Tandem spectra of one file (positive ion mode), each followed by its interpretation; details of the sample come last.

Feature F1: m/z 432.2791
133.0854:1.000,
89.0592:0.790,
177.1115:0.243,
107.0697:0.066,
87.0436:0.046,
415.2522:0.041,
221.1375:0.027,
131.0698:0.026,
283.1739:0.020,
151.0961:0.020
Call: [M+NH4]+ of C18H38O10, probably Nonaethylene glycol, OCCOCCOCCOCCOCCOCCOCCOCCOCCO. Likely class: Organooxygen compounds. Estimated probability 0.88. It comes off at 3.4 min.
Possible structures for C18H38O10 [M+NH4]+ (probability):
  0.88 Nonaethylene glycol, OCCOCCOCCOCCOCCOCCOCCOCCOCCO
  0.12 something else
Peak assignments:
  415.2522: C18H39O10+ (NH3 lost)
  177.1115: C8H17O4+ from *CCOCCOCCOCCO
  133.0854: C6H13O3+ from *CCOCCOCCO
  107.0697: C4H11O3+ from *OCCOCCO
  89.0592: C4H9O2+ from *CCOCCO
  87.0436: C4H7O2+

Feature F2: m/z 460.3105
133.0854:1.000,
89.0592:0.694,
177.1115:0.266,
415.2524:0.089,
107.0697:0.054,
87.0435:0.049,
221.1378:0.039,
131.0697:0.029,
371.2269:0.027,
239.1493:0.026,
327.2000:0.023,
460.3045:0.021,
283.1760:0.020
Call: [M+NH4]+ of C20H42O10; best candidate, uncertain: PEG-10EO, CCOCCOCCOCCOCCOCCOCCOCCOCCOCCO. Likely class: Organooxygen compounds. Estimated probability 0.54. It comes off at 3.4 min.
Possible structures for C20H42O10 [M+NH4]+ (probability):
  0.54 PEG-10EO, CCOCCOCCOCCOCCOCCOCCOCCOCCOCCO
  0.46 something else
Peak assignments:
  460.3045: C20H46NO10+ (precursor)
  415.2524: C18H39O10+ (C2H7N lost)
  177.1115: C8H17O4+
  133.0854: C6H13O3+
  107.0697: C4H11O3+
  89.0592: C4H9O2+
  87.0435: C4H7O2+

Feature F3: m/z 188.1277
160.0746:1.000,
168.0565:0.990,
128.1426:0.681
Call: Composition C9H18NO3+; not identified further. A better scan would help confirm this. It comes off at 3.4 min.

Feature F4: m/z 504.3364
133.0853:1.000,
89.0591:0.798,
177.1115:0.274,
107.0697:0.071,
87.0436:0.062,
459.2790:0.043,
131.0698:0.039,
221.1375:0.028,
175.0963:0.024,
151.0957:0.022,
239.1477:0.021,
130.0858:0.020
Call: [M+NH4]+ of C22H46O11; best candidate, uncertain: CCOCCOCCOCCOCCOCCOCCOCCOCCOCCOCCO. Likely class: Organooxygen compounds. Estimated probability 0.64. It comes off at 3.6 min.
Possible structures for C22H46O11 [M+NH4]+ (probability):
  0.64 CCOCCOCCOCCOCCOCCOCCOCCOCCOCCOCCO
  0.03 OCCOCCOCCOCCOCCCCOCCOCCOCCOCCOCCO
  0.33 something else
Peak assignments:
  459.2790: C20H43O11+ (C2H7N lost)
  177.1115: C8H17O4+
  133.0853: C6H13O3+
  107.0697: C4H11O3+
  89.0591: C4H9O2+
  87.0436: C4H7O2+

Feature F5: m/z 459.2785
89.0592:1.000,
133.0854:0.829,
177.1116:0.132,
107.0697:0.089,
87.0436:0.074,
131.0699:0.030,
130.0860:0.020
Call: [M+H]+ of C20H42O11, probably decaethylene glycol, OCCOCCOCCOCCOCCOCCOCCOCCOCCOCCO. Likely class: Organooxygen compounds. Estimated probability 0.70. It comes off at 3.6 min.
Possible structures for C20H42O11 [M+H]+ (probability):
  0.70 decaethylene glycol, OCCOCCOCCOCCOCCOCCOCCOCCOCCOCCO
  0.30 something else
Peak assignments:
  177.1116: C8H17O4+ from *CCOCCOCCOCCO
  133.0854: C6H13O3+ from *CCOCCOCCO
  107.0697: C4H11O3+ from *OCCOCCO
  89.0592: C4H9O2+ from *CCOCCO
  87.0436: C4H7O2+

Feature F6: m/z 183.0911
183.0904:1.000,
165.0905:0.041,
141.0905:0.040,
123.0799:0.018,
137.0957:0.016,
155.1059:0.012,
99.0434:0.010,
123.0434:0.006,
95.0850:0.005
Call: By mass alone: 95.0850 C7H11+. No formula scored well. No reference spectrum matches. It comes off at 3.7 min.

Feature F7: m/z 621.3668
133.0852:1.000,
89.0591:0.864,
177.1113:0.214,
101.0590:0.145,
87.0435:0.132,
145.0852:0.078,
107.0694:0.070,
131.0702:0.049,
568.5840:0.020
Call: Tentative composition C27H57O15+. Estimated probability 0.89. It comes off at 3.9 min.
Peak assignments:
  177.1113: C8H17O4+
  145.0852: C7H13O3+
  133.0852: C6H13O3+
  131.0702: C6H11O3+
  107.0694: C4H11O3+
  101.0590: C5H9O2+
  89.0591: C4H9O2+
  87.0435: C4H7O2+

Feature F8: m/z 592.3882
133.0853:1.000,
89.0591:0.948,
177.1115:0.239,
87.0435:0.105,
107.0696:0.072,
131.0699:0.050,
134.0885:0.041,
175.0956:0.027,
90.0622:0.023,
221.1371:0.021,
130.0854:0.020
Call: Likely formula C26H54O13 ([M+NH4]+, ion C26H58NO13+). Likely class: Organooxygen compounds. Estimated probability 0.77. It comes off at 4.0 min.
Possible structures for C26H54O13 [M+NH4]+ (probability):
  0.43 CCOCCOCCOCCOCCOCCOCCOCCOCCOCCOCCOCCOCCO
  0.05 OCCOCCOCCOCCOCCOCCCCOCCOCCOCCOCCOCCOCCO
  0.52 something else
Peak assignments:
  177.1115: C8H17O4+
  133.0853: C6H13O3+
  131.0699: C6H11O3+
  107.0696: C4H11O3+
  89.0591: C4H9O2+
  87.0435: C4H7O2+

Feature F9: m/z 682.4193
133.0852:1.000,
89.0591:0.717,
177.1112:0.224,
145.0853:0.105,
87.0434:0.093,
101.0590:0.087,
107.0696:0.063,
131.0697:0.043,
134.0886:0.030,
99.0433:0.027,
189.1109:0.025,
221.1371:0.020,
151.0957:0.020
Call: Likely formula C29H60O16 ([M+NH4]+, ion C29H64NO16+). Estimated probability 0.79. It comes off at 4.0 min.
Possible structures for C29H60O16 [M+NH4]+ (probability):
  0.09 OCCOCCOCCOCCOCCOCCOCCOCC(O)COCCOCCOCCOCCOCCOCCO (in silico)
  0.05 COC(O)COCCOCCOCCOCCOCCOCCOCCOCCOCCOCCOCCOCCOCCO
  0.03 OCCOCCOCCOCCOCCOCCOCC(O)CC(O)COCCOCCOCCOCCOCCOCCO (in silico)
  0.83 something else
Peak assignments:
  177.1112: C8H17O4+
  145.0853: C7H13O3+
  133.0852: C6H13O3+
  131.0697: C6H11O3+
  107.0696: C4H11O3+
  101.0590: C5H9O2+
  89.0591: C4H9O2+
  87.0434: C4H7O2+

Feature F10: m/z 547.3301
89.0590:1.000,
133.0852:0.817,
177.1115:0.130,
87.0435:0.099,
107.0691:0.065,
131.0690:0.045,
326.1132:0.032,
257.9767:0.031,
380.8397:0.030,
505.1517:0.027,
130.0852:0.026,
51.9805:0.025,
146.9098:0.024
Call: [M+H]+ of C24H50O13, probably dodecaethylene glycol, OCCOCCOCCOCCOCCOCCOCCOCCOCCOCCOCCOCCO. Likely class: Organooxygen compounds. Estimated probability 0.84. It comes off at 4.0 min.
Possible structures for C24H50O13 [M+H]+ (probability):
  0.84 dodecaethylene glycol, OCCOCCOCCOCCOCCOCCOCCOCCOCCOCCOCCOCCO
  0.16 something else
Peak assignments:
  177.1115: C8H17O4+ from *CCOCCOCCOCCO
  133.0852: C6H13O3+ from *CCOCCOCCO
  131.0690: C6H11O3+
  107.0691: C4H11O3+ from *OCCOCCO
  89.0590: C4H9O2+ from *CCOCCO
  87.0435: C4H7O2+

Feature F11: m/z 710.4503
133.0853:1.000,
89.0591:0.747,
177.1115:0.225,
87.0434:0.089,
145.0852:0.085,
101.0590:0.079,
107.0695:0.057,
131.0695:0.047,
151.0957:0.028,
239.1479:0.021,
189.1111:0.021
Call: Likely formula C31H64O16 ([M+NH4]+, ion C31H68NO16+). Likely class: Organooxygen compounds. Estimated probability 0.84. It comes off at 4.0 min.
Possible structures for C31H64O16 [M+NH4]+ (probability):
  0.15 COCCOCCOCCOCCOCCOCCOCCOCCOCCOCCOCCOCCOCCOCCOCCO
  0.03 OCCOCCOCCOCCOCCOCCOCCCOCCOCCOCCOCCOCCOCCOCCOCCO (in silico)
  0.03 CC(COCCOCCOCCOCCOCCOCCOCCO)OCCOCCOCCOCCOCCOCCOCCO (in silico)
  0.03 OCCOCCOCCOCCOCCOCCOCCOCCCOCCOCCOCCOCCOCCOCCOCCO (in silico)
  0.76 something else
Peak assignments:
  177.1115: C8H17O4+
  145.0852: C7H13O3+
  133.0853: C6H13O3+
  131.0695: C6H11O3+
  107.0695: C4H11O3+
  101.0590: C5H9O2+
  89.0591: C4H9O2+
  87.0434: C4H7O2+

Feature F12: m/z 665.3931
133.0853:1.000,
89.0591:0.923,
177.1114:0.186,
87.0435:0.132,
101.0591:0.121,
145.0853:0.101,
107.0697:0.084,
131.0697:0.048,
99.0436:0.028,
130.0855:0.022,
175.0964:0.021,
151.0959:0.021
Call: Tentative composition C29H61O16+. Estimated probability 0.56. It comes off at 4.1 min.
Possible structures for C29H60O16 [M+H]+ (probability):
  0.05 OCCOCCOCCOCCOCCOCCOCCOCC(O)COCCOCCOCCOCCOCCOCCO (in silico)
  0.03 OCCOCCOCCOCCOCCOCCOCCOCCOCCOCCOCCOCCOCCOCC(O)CO (in silico)
  0.03 OCCOCCOCCOCCOCCOCCOCCOCOCCOCCOCCOCCOCCOCCOCCO (in silico)
  0.89 something else
Peak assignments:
  177.1114: C8H17O4+
  145.0853: C7H13O3+
  133.0853: C6H13O3+
  131.0697: C6H11O3+
  107.0697: C4H11O3+
  101.0591: C5H9O2+
  89.0591: C4H9O2+
  87.0435: C4H7O2+

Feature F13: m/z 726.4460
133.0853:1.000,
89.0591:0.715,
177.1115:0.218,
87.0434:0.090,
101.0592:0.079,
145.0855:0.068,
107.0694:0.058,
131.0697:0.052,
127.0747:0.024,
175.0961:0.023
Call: Likely formula C31H64O17 ([M+NH4]+, ion C31H68NO17+). Likely class: Glycerolipids. Estimated probability 0.81. It comes off at 4.2 min.
Possible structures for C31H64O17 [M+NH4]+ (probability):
  0.07 OCCOCCOCCOCCOCCOCCOCCOCC(O)COCCOCCOCCOCCOCCOCCOCCO (in silico)
  0.03 OCCOCCOCCOCCOCCOCCOCCOCCOCC(O)COCCOCCOCCOCCOCCOCCO (in silico)
  0.90 something else
Peak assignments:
  177.1115: C8H17O4+
  145.0855: C7H13O3+
  133.0853: C6H13O3+
  131.0697: C6H11O3+
  107.0694: C4H11O3+
  101.0592: C5H9O2+
  89.0591: C4H9O2+
  87.0434: C4H7O2+

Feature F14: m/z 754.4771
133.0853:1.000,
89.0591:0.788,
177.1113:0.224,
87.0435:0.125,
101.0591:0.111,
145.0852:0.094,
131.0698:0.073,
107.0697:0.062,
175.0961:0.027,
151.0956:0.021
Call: [M+NH4]+ of C33H68O17; a weak lead is OCCCOCCOCCOCCOCCOCCOCCOCCOCCOCCOCCOCCOCCOCCOCCOCCO or something close to it. Estimated probability 0.51. It comes off at 4.2 min.
Possible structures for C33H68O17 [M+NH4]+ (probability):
  0.30 COCCOCCOCCOCCOCCOCCOCCOCCOCCOCCOCCOCCOCCOCCOCCOCCO
  0.04 OCCCOCCOCCOCCOCCOCCOCCOCCOCCOCCOCCOCCOCCOCCOCCOCCO
  0.66 something else
Peak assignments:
  177.1113: C8H17O4+
  145.0852: C7H13O3+
  133.0853: C6H13O3+
  131.0698: C6H11O3+
  107.0697: C4H11O3+
  101.0591: C5H9O2+
  89.0591: C4H9O2+
  87.0435: C4H7O2+

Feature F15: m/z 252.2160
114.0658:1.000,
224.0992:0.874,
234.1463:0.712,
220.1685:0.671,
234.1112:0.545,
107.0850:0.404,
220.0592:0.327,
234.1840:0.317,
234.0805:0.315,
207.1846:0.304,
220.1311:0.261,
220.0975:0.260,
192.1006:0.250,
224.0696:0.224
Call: Tentative composition C12H30NO4+. A better scan would help confirm this. It comes off at 4.2 min.

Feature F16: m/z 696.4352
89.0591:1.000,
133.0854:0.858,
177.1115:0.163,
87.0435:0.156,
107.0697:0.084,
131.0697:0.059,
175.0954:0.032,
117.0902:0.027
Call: [M+NH4]+ of C30H62O16, probably HO-PEG15-OH, OCCOCCOCCOCCOCCOCCOCCOCCOCCOCCOCCOCCOCCOCCOCCO. Likely class: Organooxygen compounds. Estimated probability 0.89. It comes off at 4.4 min.
Possible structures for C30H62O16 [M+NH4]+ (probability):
  0.89 HO-PEG15-OH, OCCOCCOCCOCCOCCOCCOCCOCCOCCOCCOCCOCCOCCOCCOCCO
  0.11 something else
Peak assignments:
  177.1115: C8H17O4+ from *CCOCCOCCOCCO
  133.0854: C6H13O3+ from *CCOCCOCCO
  131.0697: C6H11O3+
  107.0697: C4H11O3+ from *OCCOCCO
  89.0591: C4H9O2+ from *CCOCCO
  87.0435: C4H7O2+

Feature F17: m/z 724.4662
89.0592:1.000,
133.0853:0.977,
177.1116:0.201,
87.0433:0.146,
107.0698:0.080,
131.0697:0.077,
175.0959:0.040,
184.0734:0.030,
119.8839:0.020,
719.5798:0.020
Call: Tentative composition C32H70NO16+. Estimated probability 0.59. It comes off at 4.4 min.
Possible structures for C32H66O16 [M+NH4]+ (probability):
  0.11 OCCOCCOCCOCCOCCOCCOCCOCCCCOCCOCCOCCOCCOCCOCCOCCO (in silico)
  0.04 CCOCCOCCOCCOCCOCCOCCOCCOCCOCCOCCOCCOCCOCCOCCOCCO
  0.85 something else
Peak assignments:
  177.1116: C8H17O4+
  175.0959: C8H15O4+
  133.0853: C6H13O3+
  131.0697: C6H11O3+
  107.0698: C4H11O3+
  89.0592: C4H9O2+
  87.0433: C4H7O2+

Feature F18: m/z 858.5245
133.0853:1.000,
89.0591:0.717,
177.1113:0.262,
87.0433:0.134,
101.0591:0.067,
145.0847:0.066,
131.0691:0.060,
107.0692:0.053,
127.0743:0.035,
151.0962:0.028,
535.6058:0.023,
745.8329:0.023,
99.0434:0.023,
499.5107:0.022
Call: Tentative composition C37H80NO20+. Estimated probability 0.69. It comes off at 4.5 min.
Peak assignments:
  177.1113: C8H17O4+
  145.0847: C7H13O3+
  133.0853: C6H13O3+
  131.0691: C6H11O3+
  107.0692: C4H11O3+
  101.0591: C5H9O2+
  89.0591: C4H9O2+
  87.0433: C4H7O2+

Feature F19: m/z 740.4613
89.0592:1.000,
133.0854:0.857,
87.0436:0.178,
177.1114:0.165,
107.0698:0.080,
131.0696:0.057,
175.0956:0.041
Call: [M+NH4]+ of C32H66O17, probably HO-PEG16-OH, OCCOCCOCCOCCOCCOCCOCCOCCOCCOCCOCCOCCOCCOCCOCCOCCO. Likely class: Organooxygen compounds. Estimated probability 0.84. It comes off at 4.5 min.
Possible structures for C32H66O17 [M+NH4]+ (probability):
  0.84 HO-PEG16-OH, OCCOCCOCCOCCOCCOCCOCCOCCOCCOCCOCCOCCOCCOCCOCCOCCO
  0.16 something else
Peak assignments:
  177.1114: C8H17O4+ from *CCOCCOCCOCCO
  175.0956: C8H15O4+
  133.0854: C6H13O3+ from *CCOCCOCCO
  131.0696: C6H11O3+
  107.0698: C4H11O3+ from *OCCOCCO
  89.0592: C4H9O2+ from *CCOCCO
  87.0436: C4H7O2+

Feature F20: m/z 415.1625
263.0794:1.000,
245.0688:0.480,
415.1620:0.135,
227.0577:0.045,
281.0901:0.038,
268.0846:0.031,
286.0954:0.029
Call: Reads as metal adduct ion. Estimated probability 0.54. It comes off at 4.6 min.

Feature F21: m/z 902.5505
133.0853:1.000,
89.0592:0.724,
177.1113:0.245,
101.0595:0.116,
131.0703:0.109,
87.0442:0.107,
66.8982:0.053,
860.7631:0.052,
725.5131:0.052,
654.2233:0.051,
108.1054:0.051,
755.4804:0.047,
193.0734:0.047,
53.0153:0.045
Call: Tentative composition C39H84NO21+. Estimated probability 0.61. It comes off at 4.6 min.
Peak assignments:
  177.1113: C8H17O4+
  133.0853: C6H13O3+
  131.0703: C6H11O3+
  101.0595: C5H9O2+
  89.0592: C4H9O2+
  87.0442: C4H7O2+

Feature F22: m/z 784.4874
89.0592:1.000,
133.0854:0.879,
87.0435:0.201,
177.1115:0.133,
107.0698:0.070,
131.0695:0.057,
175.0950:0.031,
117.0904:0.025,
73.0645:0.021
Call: [M+NH4]+ of C34H70O18, probably HO-PEG17-OH, OCCOCCOCCOCCOCCOCCOCCOCCOCCOCCOCCOCCOCCOCCOCCOCCOCCO. Likely class: Organooxygen compounds. Estimated probability 0.87. It comes off at 4.7 min.
Possible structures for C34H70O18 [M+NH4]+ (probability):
  0.87 HO-PEG17-OH, OCCOCCOCCOCCOCCOCCOCCOCCOCCOCCOCCOCCOCCOCCOCCOCCOCCO
  0.13 something else
Peak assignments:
  177.1115: C8H17O4+ from *CCOCCOCCOCCO
  133.0854: C6H13O3+ from *CCOCCOCCO
  131.0695: C6H11O3+
  107.0698: C4H11O3+ from *OCCOCCO
  89.0592: C4H9O2+ from *CCOCCO
  87.0435: C4H7O2+

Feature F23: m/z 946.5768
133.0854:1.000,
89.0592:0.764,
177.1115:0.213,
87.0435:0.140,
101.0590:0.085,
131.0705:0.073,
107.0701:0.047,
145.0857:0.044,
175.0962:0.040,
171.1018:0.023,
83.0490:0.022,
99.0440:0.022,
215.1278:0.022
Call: Likely formula C41H84O22 ([M+NH4]+, ion C41H88NO22+). Estimated probability 0.74. It comes off at 4.7 min.
Peak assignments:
  177.1115: C8H17O4+
  145.0857: C7H13O3+
  133.0854: C6H13O3+
  131.0705: C6H11O3+
  107.0701: C4H11O3+
  101.0590: C5H9O2+
  89.0592: C4H9O2+
  87.0435: C4H7O2+

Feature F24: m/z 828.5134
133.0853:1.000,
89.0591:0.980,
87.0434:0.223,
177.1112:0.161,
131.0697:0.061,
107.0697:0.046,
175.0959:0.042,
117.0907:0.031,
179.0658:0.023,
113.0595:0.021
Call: [M+NH4]+ of C36H74O19; best candidate, uncertain: OCCOCCOCCOCCOCCOCCOCCOCCOCCOCCOCCOCCOCCOCCOCCOCCOCCOCCO. Likely class: Organooxygen compounds. Estimated probability 0.70. It comes off at 4.8 min.
Possible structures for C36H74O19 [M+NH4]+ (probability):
  0.70 OCCOCCOCCOCCOCCOCCOCCOCCOCCOCCOCCOCCOCCOCCOCCOCCOCCOCCO
  0.30 something else
Peak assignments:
  177.1112: C8H17O4+
  175.0959: C8H15O4+
  133.0853: C6H13O3+
  131.0697: C6H11O3+
  107.0697: C4H11O3+
  89.0591: C4H9O2+
  87.0434: C4H7O2+

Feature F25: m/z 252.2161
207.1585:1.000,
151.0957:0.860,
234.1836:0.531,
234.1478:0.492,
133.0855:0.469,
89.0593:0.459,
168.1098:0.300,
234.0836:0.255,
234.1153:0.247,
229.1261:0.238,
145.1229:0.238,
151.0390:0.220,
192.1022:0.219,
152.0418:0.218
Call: Likely formula C12H26O4 ([M+NH4]+, ion C12H30NO4+). It comes off at 4.8 min.

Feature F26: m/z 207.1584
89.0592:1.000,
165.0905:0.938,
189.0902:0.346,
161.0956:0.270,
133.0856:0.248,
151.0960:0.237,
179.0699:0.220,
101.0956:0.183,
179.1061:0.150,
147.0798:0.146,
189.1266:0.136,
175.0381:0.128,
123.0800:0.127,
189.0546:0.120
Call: [M+H]+ of C10H22O4; best candidate, uncertain: Triethylene glycol monobutyl ether, CCCCOCCOCCOCCO. It comes off at 4.8 min.

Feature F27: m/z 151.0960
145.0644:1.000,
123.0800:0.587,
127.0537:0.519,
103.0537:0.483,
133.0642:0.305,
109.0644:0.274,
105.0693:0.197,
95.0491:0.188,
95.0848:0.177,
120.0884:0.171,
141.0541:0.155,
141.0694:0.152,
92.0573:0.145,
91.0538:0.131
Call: Composition C6H15O4+; not identified further. A better scan would help confirm this. It comes off at 4.8 min.

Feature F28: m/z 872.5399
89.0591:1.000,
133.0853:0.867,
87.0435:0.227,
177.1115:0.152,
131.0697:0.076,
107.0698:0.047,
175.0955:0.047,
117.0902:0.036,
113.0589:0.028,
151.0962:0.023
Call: [M+NH4]+ of C38H78O20, probably OCCOCCOCCOCCOCCOCCOCCOCCOCCOCCOCCOCCOCCOCCOCCOCCOCCOCCOCCO. Likely class: Organooxygen compounds. Estimated probability 0.73. It comes off at 4.8 min.
Possible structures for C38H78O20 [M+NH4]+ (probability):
  0.73 OCCOCCOCCOCCOCCOCCOCCOCCOCCOCCOCCOCCOCCOCCOCCOCCOCCOCCOCCO
  0.27 something else
Peak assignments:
  177.1115: C8H17O4+ from *CCOCCOCCOCCO
  175.0955: C8H15O4+
  133.0853: C6H13O3+ from *CCOCCOCCO
  131.0697: C6H11O3+
  107.0698: C4H11O3+ from *OCCOCCO
  89.0591: C4H9O2+ from *CCOCCO
  87.0435: C4H7O2+

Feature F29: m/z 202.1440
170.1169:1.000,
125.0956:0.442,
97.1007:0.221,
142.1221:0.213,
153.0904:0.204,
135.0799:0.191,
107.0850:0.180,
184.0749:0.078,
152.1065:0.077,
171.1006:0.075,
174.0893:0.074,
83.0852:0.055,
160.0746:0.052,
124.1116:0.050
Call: Losses from the precursor: CH4O to 170.1169, C2H4O2 to 142.1221. By mass alone: 171.1006 C9H15O3+, 170.1169 C9H16NO2+, 142.1221 C8H16NO+, 125.0956 C8H13O+, 97.1007 C7H13+, 83.0852 C6H11+. No formula scored well. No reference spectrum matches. It comes off at 4.9 min.

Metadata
Source given for the study: environmental samples
MS platform: LTQ Orbitrap Elite
Study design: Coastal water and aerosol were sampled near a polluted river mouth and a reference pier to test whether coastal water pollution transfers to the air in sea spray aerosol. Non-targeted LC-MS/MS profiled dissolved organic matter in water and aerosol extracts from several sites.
Setting: coastal air
Latitude and longitude as deposited: 32.54 N, 117.12 W
Site: Border Field
Method: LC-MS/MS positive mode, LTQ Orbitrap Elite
Material: aerosol
Title: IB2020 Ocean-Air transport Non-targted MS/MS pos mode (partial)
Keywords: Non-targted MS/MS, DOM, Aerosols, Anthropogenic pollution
